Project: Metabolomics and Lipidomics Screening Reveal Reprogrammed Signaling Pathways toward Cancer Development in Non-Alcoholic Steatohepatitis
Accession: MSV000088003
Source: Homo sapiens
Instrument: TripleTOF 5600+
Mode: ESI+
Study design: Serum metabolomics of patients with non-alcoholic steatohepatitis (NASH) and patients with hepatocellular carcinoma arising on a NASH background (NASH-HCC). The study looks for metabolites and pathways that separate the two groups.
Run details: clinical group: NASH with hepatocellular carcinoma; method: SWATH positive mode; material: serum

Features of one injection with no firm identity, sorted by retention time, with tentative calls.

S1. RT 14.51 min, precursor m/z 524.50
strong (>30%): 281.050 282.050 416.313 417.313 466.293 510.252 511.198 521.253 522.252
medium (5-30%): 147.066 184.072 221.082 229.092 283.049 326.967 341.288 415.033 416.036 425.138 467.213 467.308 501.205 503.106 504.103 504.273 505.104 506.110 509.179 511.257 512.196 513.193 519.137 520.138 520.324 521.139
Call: Likely siloxane background ion. This scan alone may not settle the call. Estimated probability 0.93.

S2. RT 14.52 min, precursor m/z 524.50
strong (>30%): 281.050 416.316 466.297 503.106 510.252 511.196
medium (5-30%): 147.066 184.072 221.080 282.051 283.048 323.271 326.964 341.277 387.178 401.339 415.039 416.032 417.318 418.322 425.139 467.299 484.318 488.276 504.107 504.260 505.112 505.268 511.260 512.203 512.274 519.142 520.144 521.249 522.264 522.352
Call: Likely siloxane background ion. This scan alone may not settle the call. Estimated probability 0.93.

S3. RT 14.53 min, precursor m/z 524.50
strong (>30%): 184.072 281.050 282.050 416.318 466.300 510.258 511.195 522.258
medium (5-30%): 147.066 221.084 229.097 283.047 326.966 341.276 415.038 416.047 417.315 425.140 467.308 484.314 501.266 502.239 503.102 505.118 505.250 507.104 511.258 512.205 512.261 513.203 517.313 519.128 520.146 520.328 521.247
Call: Likely siloxane background ion. This scan alone may not settle the call. Estimated probability 0.93.
